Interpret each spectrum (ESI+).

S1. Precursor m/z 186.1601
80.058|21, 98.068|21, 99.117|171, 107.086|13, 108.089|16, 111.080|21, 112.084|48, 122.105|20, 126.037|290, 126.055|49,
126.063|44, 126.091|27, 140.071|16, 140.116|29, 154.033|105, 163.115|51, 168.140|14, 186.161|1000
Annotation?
Low-mass fragments fit 99.117 C7H15+. No confident formula. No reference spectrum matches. Elutes at 5.6 min.

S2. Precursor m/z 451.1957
95.049|537 [C6H7O+], 109.065|593 [C7H9O+], 119.086|589 [C9H11+], 133.101|552 [C10H13+], 135.080|541 [C9H11O+], 295.133|632, 299.127|532, 313.143|553 [C19H21O4+], 327.122|576, 327.159|642 [C20H23O4+],
369.173|810, 387.140|889, 387.189|582, 397.168|554, 405.150|648, 415.179|786, 433.145|592, 433.196|1000
Best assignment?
Tentative composition C23H31O9+. A better scan would help confirm this. Estimated probability 0.84. Elutes at 5.6 min.

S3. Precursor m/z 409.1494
241.123|291 [C16H17O2+], 253.122|276 [C17H17O2+], 271.133|314 [C17H19O3+], 285.148|341 [C18H21O3+], 299.128|377 [C18H19O4+], 313.143|295 [C19H21O4+ loss of CH4O5], 327.123|282 [C19H19O5+ loss of CH6O4], 327.159|417, 331.118|301 [C18H19O6+ loss of C2H6O3], 331.154|328 [C19H23O5+ loss of CH2O4],
345.134|401 [C19H21O6+ loss of CH2O2 + H2O], 345.170|456, 355.155|314, 363.142|304, 373.167|531, 391.138|486 [C20H23O8+ loss of H2O], 391.178|455, 409.148|1000 [C20H25O9+ precursor]
Which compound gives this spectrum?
Ion formula C20H25O9+; adduct and structure open. Estimated probability 0.99. Elutes at 5.7 min.

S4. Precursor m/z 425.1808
109.065|491 [C7H9O+], 119.086|463 [C9H11+], 215.107|447 [C14H15O2+], 227.107|529 [C15H15O2+], 241.123|488 [C16H17O2+], 255.138|535 [C17H19O2+], 283.133|598 [C18H19O3+], 287.128|476 [C17H19O4+], 301.143|629 [C18H21O4+], 315.122|591 [C18H19O5+],
329.138|636 [C19H21O5+ loss of C2H8O4], 343.155|795 [C20H23O5+ loss of CH6O4], 347.150|504 [C19H23O6+ loss of C2H6O3], 361.167|823, 371.149|495 [C21H23O6+ loss of 3 H2O], 389.159|738 [C21H25O7+ loss of 2 H2O], 407.173|942, 425.182|1000 [C21H29O9+ precursor]
Which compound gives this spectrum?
Ion C21H29O9+, likely [M+H]+ of C21H28O9; structure open. Estimated probability 0.90. Elutes at 5.7 min.

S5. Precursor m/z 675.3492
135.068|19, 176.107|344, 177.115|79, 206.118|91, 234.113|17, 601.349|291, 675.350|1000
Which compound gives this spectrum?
Losses from the precursor: C2H2O3 to 601.349. Candidate ion formulas, none certain: C35H51N2O11+ (score 0.23, explains 100%). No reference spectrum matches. Elutes at 5.7 min.

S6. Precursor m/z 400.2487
117.055|20 [C5H9O3+], 144.081|15 [C10H10N+], 187.135|18, 200.144|115 [C14H18N+], 212.143|15 [C15H18N+], 214.159|62 [C15H20N+], 215.167|298 [C15H21N+•], 270.222|20 [C19H28N+], 287.127|13 [C17H19O4+], 301.143|17 [C18H21O4+ loss of C6H13N],
305.138|14, 319.154|29, 337.164|21, 347.149|29, 365.122|16, 365.160|52, 383.173|20, 400.249|1000 [C24H34NO4+ precursor]
Identity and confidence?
Tentative composition C24H34NO4+. Estimated probability 0.90. Elutes at 5.7 min.

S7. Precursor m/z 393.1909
241.123|512 [C16H17O2+], 255.138|552 [C17H19O2+], 269.119|482, 269.153|438, 283.133|596 [C18H19O3+], 287.128|455 [C17H19O4+], 301.144|573 [C18H21O4+ loss of C3H8O3], 311.127|474 [C19H19O4+ loss of C2H10O3], 315.123|456 [C18H19O5+ loss of C3H10O2], 329.139|730 [C19H21O5+ loss of C2H8O2],
329.175|502 [C20H25O4+ loss of CH2O2 + H2O], 347.150|738 [C19H23O6+ loss of C2H6O], 357.133|589, 357.172|509 [C21H25O5+ loss of 2 H2O], 361.136|921, 375.144|1000, 375.182|606 [C21H27O6+ loss of H2O], 393.194|805 [C21H29O7+ precursor]
Best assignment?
Ion C21H29O7+, likely [M+H]+ of C21H28O7; structure open. Estimated probability 0.87. Elutes at 5.8 min.

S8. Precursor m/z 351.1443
157.101|231 [C12H13+], 199.112|244 [C14H15O+], 217.123|234 [C14H17O2+], 227.107|269 [C15H15O2+], 241.122|259 [C16H17O2+], 245.117|283 [C15H17O3+], 259.133|365 [C16H19O3+ loss of C2H4O4], 269.154|250, 273.113|267 [C16H17O4+ loss of C2H6O3], 287.128|543 [C17H19O4+ loss of CH2O2 + H2O],
287.164|350, 291.123|242 [C16H19O5+ loss of C2H4O2], 305.138|425 [C17H21O5+ loss of CH2O2], 315.123|283 [C18H19O5+ loss of 2 H2O], 315.159|354, 333.133|542 [C18H21O6+ loss of H2O], 333.170|451, 351.144|1000 [C18H23O7+ precursor]
What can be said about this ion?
Ion C18H23O7+, likely [M+H]+ of C18H22O7; structure open. Estimated probability 0.88. Elutes at 5.8 min.

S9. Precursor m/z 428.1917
114.092|728, 241.123|278, 269.117|268 [C17H17O3+], 301.144|335 [C18H21O4+], 315.123|328 [C18H19O5+], 329.138|475 [C19H21O5+ loss of CH9NO4], 329.175|277, 333.133|499 [C18H21O6+ loss of C2H9NO3], 347.149|542 [C19H23O6+ loss of CH7NO3], 351.143|375 [C18H23O7+ loss of C2H7NO2],
361.128|287 [C19H21O7+ loss of CH9NO2], 365.160|415 [C19H25O7+ loss of CH5NO2], 375.141|620, 375.187|356, 379.139|432 [C19H23O8+ loss of CH7NO], 393.153|1000, 393.194|333, 411.165|587 [C20H27O9+ loss of NH3]
Annotation?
Ion formula C20H30NO9+; adduct and structure open. Estimated probability 1.00. Elutes at 5.8 min.

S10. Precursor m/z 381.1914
215.108|441 [C14H15O2+], 229.123|533 [C15H17O2+], 243.138|470 [C16H19O2+], 257.117|666, 271.133|689 [C17H19O3+], 285.112|432 [C17H17O4+ loss of C3H12O3], 299.128|551 [C18H19O4+ loss of C2H10O3], 299.164|461 [C19H23O3+ loss of CH6O4], 303.123|576 [C17H19O5+ loss of C3H10O2], 317.139|865 [C18H21O5+ loss of C2H8O2],
317.175|530 [C19H25O4+ loss of CH2O2 + H2O], 335.149|649 [C18H23O6+ loss of C2H6O], 345.133|697, 345.170|637 [C20H25O5+ loss of 2 H2O], 349.132|498, 363.144|1000, 363.182|586 [C20H27O6+ loss of H2O], 381.192|562 [C20H29O7+ precursor]
What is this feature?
Ion C20H29O7+, likely [M+H]+ of C20H28O7; structure open. Estimated probability 0.89. Elutes at 5.8 min.

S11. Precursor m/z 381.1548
187.145|632, 189.091|432 [C12H13O2+], 199.112|470 [C14H15O+], 214.145|518, 231.102|464 [C14H15O3+], 241.123|547 [C16H17O2+], 245.116|474, 247.166|583, 259.133|591 [C16H19O3+], 273.149|533 [C17H21O3+],
287.128|562 [C17H19O4+ loss of C2H6O4], 301.143|917 [C18H21O4+ loss of CH4O4], 305.138|654 [C17H21O5+ loss of C2H4O3], 315.228|854, 319.154|924 [C18H23O5+ loss of CH2O3], 329.138|501, 347.149|970, 365.160|1000
Annotation?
Ion C19H25O8+, likely [M+H]+ of C19H24O8; structure open. Estimated probability 0.83. Elutes at 5.9 min.

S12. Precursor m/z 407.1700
173.096|167 [C12H13O+], 255.138|209 [C17H19O2+], 269.117|167 [C17H17O3+], 269.152|178, 283.133|230 [C18H19O3+], 297.148|279 [C19H21O3+], 301.143|187 [C18H21O4+], 315.159|207 [C19H23O4+ loss of C2H4O4], 325.143|275 [C20H21O4+ loss of CH6O4], 325.180|181,
329.139|198 [C19H21O5+ loss of C2H6O3], 343.154|444 [C20H23O5+ loss of CH2O2 + H2O], 343.191|171, 361.166|314 [C20H25O6+ loss of CH2O2], 371.147|320, 371.189|174, 389.158|483, 407.170|1000 [C21H27O8+ precursor]
Identity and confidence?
Ion C21H27O8+, likely [M+H]+ of C21H26O8; structure open. Estimated probability 0.84. Elutes at 6.0 min.

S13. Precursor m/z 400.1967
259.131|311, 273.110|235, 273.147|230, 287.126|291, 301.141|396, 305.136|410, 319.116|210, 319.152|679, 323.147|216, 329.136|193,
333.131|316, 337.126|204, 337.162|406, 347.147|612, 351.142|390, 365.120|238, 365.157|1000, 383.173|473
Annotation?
Ion formula C19H30NO8+; adduct and structure open. A better scan would help confirm this. Elutes at 6.0 min.

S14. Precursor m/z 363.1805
114.091|895, 199.112|302 [C14H15O+], 211.112|273 [C15H15O+], 215.107|263 [C14H15O2+], 229.122|320 [C15H17O2+], 257.154|302 [C17H21O2+], 271.133|320 [C17H19O3+ loss of C3H8O3], 271.169|279 [C18H23O2+ loss of C2H4O4], 281.154|280 [C19H21O2+ loss of CH6O4], 285.149|283 [C18H21O3+ loss of C2H6O3],
299.128|316 [C18H19O4+ loss of C2H8O2], 299.164|560 [C19H23O3+ loss of CH2O2 + H2O], 317.139|430 [C18H21O5+ loss of C2H6O], 317.175|322 [C19H25O4+ loss of CH2O2], 327.160|516 [C20H23O4+ loss of 2 H2O], 345.134|436, 345.170|912 [C20H25O5+ loss of H2O], 363.182|1000 [C20H27O6+ precursor]
What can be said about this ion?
Ion C20H27O6+, likely [M+H]+ of C20H26O6; structure open. Estimated probability 0.89. Elutes at 6.0 min.

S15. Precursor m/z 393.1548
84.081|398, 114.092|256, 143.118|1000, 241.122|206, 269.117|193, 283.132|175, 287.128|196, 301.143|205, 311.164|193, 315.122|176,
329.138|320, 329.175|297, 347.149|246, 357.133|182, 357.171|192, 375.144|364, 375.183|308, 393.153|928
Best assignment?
Losses from the precursor: H2O to 375.144, CH2O2 to 347.149, CH2O2 + H2O to 329.138. Low-mass fragments fit 143.118 C7H15N2O+, 114.092 C6H12NO+, 84.081 C5H10N+. Often a marker: 84.081 (lysine or pipecolate immonium); isomers are possible. No confident formula. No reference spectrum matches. Elutes at 6.1 min.

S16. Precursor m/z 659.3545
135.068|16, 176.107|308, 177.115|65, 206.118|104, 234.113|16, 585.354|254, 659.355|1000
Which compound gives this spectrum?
Losses from the precursor: C2H2O3 to 585.354. Candidate ion formulas, none certain: C35H51N2O10+ (score 0.23, explains 100%). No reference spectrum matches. Elutes at 6.1 min.

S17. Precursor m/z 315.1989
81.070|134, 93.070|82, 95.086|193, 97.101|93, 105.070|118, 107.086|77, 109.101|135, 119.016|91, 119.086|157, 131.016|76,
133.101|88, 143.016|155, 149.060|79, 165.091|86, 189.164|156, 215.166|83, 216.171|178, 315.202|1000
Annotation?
Low-mass fragments fit 109.101 C8H13+, 107.086 C8H11+, 105.070 C8H9+, 97.101 C7H13+, 95.086 C7H11+, 93.070 C7H9+, 81.070 C6H9+. No confident formula. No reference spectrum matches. Elutes at 6.1 min.

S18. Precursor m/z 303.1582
97.065|288 [C6H9O+], 107.086|154 [C8H11+], 141.055|1000 [C7H9O3+], 151.076|226 [C9H11O2+], 157.101|225 [C12H13+], 159.065|327 [C7H11O4+], 171.117|159 [C13H15+], 173.096|188 [C12H13O+], 177.055|190 [C10H9O3+], 183.117|156 [C14H15+],
187.061|830, 197.117|208 [C11H17O3+], 219.102|244 [C13H15O3+ loss of C5H8O], 243.120|817, 243.141|199, 257.154|216 [C17H21O2+ loss of CH2O2], 285.148|321 [C18H21O3+ loss of H2O], 303.160|810 [C18H23O4+ precursor]
Which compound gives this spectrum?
Tentative composition C18H23O4+. Estimated probability 0.79. Elutes at 6.1 min.

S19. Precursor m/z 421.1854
95.049|208 [C6H7O+], 109.065|233 [C7H9O+], 114.092|503, 123.081|213 [C8H11O+], 157.101|259 [C12H13+], 241.122|206 [C16H17O2+], 269.154|221 [C18H21O2+], 279.138|230 [C19H19O2+], 297.148|271 [C19H21O3+], 311.164|273 [C20H23O3+],
325.144|210 [C20H21O4+ loss of C2H8O4], 339.159|319 [C21H23O4+ loss of CH6O4], 343.154|257 [C20H23O5+ loss of C2H6O3], 357.170|441 [C21H25O5+ loss of CH2O2 + H2O], 375.183|280, 385.163|335, 403.177|539 [C22H27O7+ loss of H2O], 421.188|1000 [C22H29O8+ precursor]
Annotation?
Ion C22H29O8+, likely [M+H]+ of C22H28O8; structure open. Estimated probability 0.88. Elutes at 6.2 min.

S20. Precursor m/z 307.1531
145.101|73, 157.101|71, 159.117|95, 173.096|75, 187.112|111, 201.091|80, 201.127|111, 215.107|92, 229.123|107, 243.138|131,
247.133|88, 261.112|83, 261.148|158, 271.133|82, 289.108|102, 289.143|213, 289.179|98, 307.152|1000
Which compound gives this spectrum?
Losses from the precursor: H2O to 289.143, CH2O2 to 261.148, C2H4O2 to 247.133, CH2O2 + H2O to 243.138. Candidate ion formulas, none certain: C17H23O5+ (score 0.87, explains 90%). Assuming C17H23O5+: main product ions: 289.143 C17H21O4+, 271.133 C17H19O3+, 261.148 C16H21O3+, 261.112 C15H17O4+, 247.133 C15H19O3+, 243.138 C16H19O2+, 229.123 C15H17O2+, 215.107 C14H15O2+, 201.127 C14H17O+, 201.091 C13H13O2+, 187.112 C13H15O+, 173.096 C12H13O+, 159.117 C12H15+, 157.101 C12H13+, 145.101 C11H13+. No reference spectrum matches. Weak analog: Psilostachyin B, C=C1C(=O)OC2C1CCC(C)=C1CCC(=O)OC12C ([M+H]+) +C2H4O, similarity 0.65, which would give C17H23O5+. Elutes at 6.2 min.

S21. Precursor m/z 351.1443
157.102|227 [C12H13+], 171.117|234 [C13H15+], 217.122|267 [C14H17O2+], 245.117|260 [C15H17O3+], 245.154|228 [C16H21O2+], 259.132|268 [C16H19O3+ loss of C2H4O4], 269.154|257, 273.112|232 [C16H17O4+ loss of C2H6O3], 273.149|254 [C17H21O3+ loss of CH2O4], 287.128|413 [C17H19O4+ loss of CH2O2 + H2O],
287.164|522, 305.138|445 [C17H21O5+ loss of CH2O2], 305.175|268, 315.123|261 [C18H19O5+ loss of 2 H2O], 315.159|397, 333.133|412 [C18H21O6+ loss of H2O], 333.170|585, 351.143|1000 [C18H23O7+ precursor]
Which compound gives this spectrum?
Ion C18H23O7+, likely [M+H]+ of C18H22O7; structure open. Estimated probability 0.86. Elutes at 6.2 min.

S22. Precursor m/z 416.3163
160.112|43 [C11H14N+], 186.128|237 [C13H16N+], 212.144|25 [C15H18N+], 226.159|106 [C16H20N+], 261.112|23, 275.128|24, 303.122|27, 321.134|43, 335.150|29, 349.129|31,
353.160|29, 363.142|38, 363.184|36, 367.139|34, 381.152|48, 381.198|27, 399.161|35, 416.317|1000 [C26H42NO3+ precursor]
What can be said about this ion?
Tentative composition C26H42NO3+. A better scan would help confirm this. Estimated probability 0.74. Elutes at 6.2 min.

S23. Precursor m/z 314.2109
187.136|24, 200.144|180 [C14H18N+], 214.159|49 [C15H20N+], 215.167|550 [C15H21N+•], 247.096|17, 251.128|22, 261.149|17, 265.108|20, 279.123|33, 279.159|21,
297.133|35, 314.211|1000 [C20H28NO2+ precursor]
Identity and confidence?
Ion C20H28NO2+, likely [M+H]+ of C20H27NO2; structure open. Estimated probability 0.72. Elutes at 6.3 min.

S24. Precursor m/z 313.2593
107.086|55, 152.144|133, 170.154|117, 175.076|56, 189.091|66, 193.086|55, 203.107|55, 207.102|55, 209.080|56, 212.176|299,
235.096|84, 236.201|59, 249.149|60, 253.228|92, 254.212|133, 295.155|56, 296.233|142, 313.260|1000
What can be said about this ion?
Losses from the precursor: NH3 to 296.233. Candidate ion formulas, none certain: C16H33N4O2+ (score 0.79, explains 57%). Top candidate: [M+H]+ of C16H32N4O2. Assuming C16H33N4O2+: peaks explained: 296.233 C16H30N3O2+, 254.212 C15H28NO2+, 253.228 C15H29N2O+, 236.201 C15H26NO+, 212.176 C11H22N3O+, 170.154 C10H20NO+, 152.144 C10H18N+, 107.086 C8H11+. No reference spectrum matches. Elutes at 6.3 min.

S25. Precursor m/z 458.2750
81.070|198 [C6H9+], 84.081|170 [C5H10N+], 99.044|131 [C5H7O2+], 101.023|227 [C4H5O3+], 102.091|177 [C5H12NO+], 115.039|95 [C5H7O3+], 123.117|516 [C9H15+], 129.055|78 [C6H9O3+], 145.050|166 [C6H9O4+], 159.066|228 [C7H11O4+],
173.082|187 [C8H13O4+], 202.108|80 [C9H16NO4+], 216.123|868 [C10H18NO4+], 230.139|850 [C11H20NO4+], 244.155|808 [C12H22NO4+], 423.163|78, 440.159|67, 458.276|1000 [C23H40NO8+ precursor]
What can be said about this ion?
[M+H]+ of C23H39NO8; best candidate, uncertain: CCCOC(=O)CCC(=O)OC1CC(C)(C)N(CCOC(=O)CCC(=O)OC)C(C)(C)C1. Estimated probability 0.59. Elutes at 6.3 min.
Possible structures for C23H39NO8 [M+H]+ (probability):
CCCOC(=O)CCC(=O)OC1CC(C)(C)N(CCOC(=O)CCC(=O)OC)C(C)(C)C1 (0.59)
something else (0.41)

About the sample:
Source given for the study: environmental samples
Acquired on: Q-Exactive
Preparation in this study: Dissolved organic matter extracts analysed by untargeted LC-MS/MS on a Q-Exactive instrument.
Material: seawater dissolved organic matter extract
Method: Q-Exactive LC-MS/MS
Study: DOM Scripps Pier - 02162016
